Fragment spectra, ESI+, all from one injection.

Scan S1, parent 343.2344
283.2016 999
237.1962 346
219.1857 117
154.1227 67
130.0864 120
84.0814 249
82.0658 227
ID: Tentative formulas, best first: C16H31N4O4+ 0.73. If right, neutral C16H30N4O4, [M+H]+. If C16H31N4O4+: fragments: 283.2016 C15H27N2O3+, 237.1962 C14H25N2O+, 219.1857 C14H23N2+, 154.1227 C9H16NO+, 130.0864 C6H12NO2+, 84.0814 C5H10N+, 82.0658 C5H8N+. Retention time: 244 s.

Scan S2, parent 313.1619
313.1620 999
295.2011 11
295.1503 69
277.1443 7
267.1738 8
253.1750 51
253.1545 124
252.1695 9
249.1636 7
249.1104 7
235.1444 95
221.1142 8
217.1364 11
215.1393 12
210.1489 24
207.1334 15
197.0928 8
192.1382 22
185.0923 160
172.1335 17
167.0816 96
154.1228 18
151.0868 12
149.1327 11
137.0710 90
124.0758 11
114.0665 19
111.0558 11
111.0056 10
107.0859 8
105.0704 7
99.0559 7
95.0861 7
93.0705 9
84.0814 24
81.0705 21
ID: Tentative formulas, best first: C12H21N6O4+ 0.23. By mass alone: 172.1335 C9H18NO2+, 167.0816 C8H11N2O2+, 154.1228 C9H16NO+, 151.0868 C8H11N2O+, 149.1327 C11H17+, 137.0710 C7H9N2O+, 124.0758 C7H10NO+, 114.0665 C4H8N3O+, 111.0558 C5H7N2O+, 107.0859 C8H11+, 93.0705 C7H9+, 84.0814 C5H10N+, 81.0705 C6H9+. Retention time: 247 s.

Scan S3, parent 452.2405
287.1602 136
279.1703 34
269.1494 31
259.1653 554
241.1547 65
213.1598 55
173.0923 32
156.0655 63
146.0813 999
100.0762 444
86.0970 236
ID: C22H34N3O7+; most likely C22H33N3O7 as [M+H]+. No structure assigned. Likely class: Carboxylic acids and derivatives. Retention time: 249 s.
Fragment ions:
86.0970: C5H12N+
100.0762: C5H10NO+
146.0813: C6H12NO3+
156.0655: C7H10NO3+
213.1598: C11H21N2O2+
241.1547: C12H21N2O3+
259.1653: C12H23N2O4+
287.1602: C13H23N2O5+

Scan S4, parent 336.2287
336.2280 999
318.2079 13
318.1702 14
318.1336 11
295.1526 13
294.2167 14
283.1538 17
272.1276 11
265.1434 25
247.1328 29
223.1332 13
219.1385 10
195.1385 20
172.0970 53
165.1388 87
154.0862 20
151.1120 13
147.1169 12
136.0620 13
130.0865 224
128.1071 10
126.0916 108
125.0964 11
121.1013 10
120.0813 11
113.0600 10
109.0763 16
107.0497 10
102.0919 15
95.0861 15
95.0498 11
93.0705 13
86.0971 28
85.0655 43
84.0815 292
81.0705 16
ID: Tentative formulas, best first: C18H30N3O3+ 0.53. If right, neutral C18H29N3O3, [M+H]+. If C18H30N3O3+: peaks explained: 247.1328 C15H19O3+, 223.1332 C13H19O3+, 195.1385 C12H19O2+, 172.0970 C8H14NO3+, 165.1388 C10H17N2+, 154.0862 C8H12NO2+, 151.1120 C10H15O+, 147.1169 C11H15+, 130.0865 C6H12NO2+, 126.0916 C7H12NO+, 109.0763 C6H9N2+, 102.0919 C5H12NO+, 95.0861 C7H11+, 93.0705 C7H9+, 86.0971 C5H12N+, 85.0655 C5H9O+, 84.0815 C5H10N+, 81.0705 C6H9+. Retention time: 249 s.

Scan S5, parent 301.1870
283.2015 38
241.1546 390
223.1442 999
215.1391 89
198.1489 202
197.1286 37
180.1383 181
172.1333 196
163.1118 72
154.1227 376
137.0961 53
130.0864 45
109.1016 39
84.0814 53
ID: Tentative formulas, best first: C13H25N4O4+ 0.42. By mass alone: 154.1227 C9H16NO+, 137.0961 C9H13O+, 84.0814 C5H10N+. Retention time: 251 s.

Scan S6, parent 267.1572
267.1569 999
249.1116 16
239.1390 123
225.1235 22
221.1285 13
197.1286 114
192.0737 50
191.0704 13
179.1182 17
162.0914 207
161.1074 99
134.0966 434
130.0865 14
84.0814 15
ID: Composition C13H24NaO4+; not identified further. Another ion of the same compound would help confirm this. Retention time: 252 s.

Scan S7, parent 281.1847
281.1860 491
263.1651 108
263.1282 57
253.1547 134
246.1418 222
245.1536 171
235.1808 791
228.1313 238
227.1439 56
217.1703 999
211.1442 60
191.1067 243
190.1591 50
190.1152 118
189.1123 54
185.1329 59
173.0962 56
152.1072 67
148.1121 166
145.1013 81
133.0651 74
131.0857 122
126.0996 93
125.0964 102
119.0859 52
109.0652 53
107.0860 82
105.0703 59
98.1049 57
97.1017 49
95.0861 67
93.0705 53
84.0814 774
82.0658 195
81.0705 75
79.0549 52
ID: Mass differences fit C2H4 to 253.1547, CH2O2 to 235.1808. By mass alone: 152.1072 C9H14NO+, 148.1121 C10H14N+, 145.1013 C11H13+, 131.0857 C10H11+, 125.0964 C8H13O+, 119.0859 C9H11+, 109.0652 C7H9O+, 107.0860 C8H11+, 105.0703 C8H9+, 95.0861 C7H11+, 93.0705 C7H9+, 84.0814 C5H10N+, 82.0658 C5H8N+, 81.0705 C6H9+, 79.0549 C6H7+. Often a marker: 84.0814 (lysine or pipecolate immonium); isomers are possible. Retention time: 253 s.

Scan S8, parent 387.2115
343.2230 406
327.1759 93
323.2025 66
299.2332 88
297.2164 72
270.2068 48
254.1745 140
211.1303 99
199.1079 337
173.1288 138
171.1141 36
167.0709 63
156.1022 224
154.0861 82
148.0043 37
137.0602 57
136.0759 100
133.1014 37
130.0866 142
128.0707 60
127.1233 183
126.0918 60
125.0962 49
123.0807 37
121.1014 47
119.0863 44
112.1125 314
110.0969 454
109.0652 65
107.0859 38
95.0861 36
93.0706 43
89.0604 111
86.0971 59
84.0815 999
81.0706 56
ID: Mass differences fit CO2 to 343.2230. By mass alone: 173.1288 C8H17N2O2+, 167.0709 C9H11O3+, 156.1022 C8H14NO2+, 137.0602 C8H9O2+, 136.0759 C8H10NO+, 130.0866 C6H12NO2+, 128.0707 C6H10NO2+, 127.1233 C7H15N2+, 126.0918 C7H12NO+, 112.1125 C7H14N+, 110.0969 C7H12N+, 109.0652 C7H9O+, 89.0604 C4H9O2+, 86.0971 C5H12N+, 84.0815 C5H10N+, 81.0706 C6H9+. Often a marker: 84.0815 (lysine or pipecolate immonium); isomers are possible. Retention time: 253 s.

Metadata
Sample origin: Mus musculus
Instrument: Q Exactive
Preparation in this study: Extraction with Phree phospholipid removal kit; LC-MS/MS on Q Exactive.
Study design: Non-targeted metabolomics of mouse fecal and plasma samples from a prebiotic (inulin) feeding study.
Treatment: inulin prebiotic
Extract: Phree phospholipid removal kit
Study: Plasma and Fecal Samples
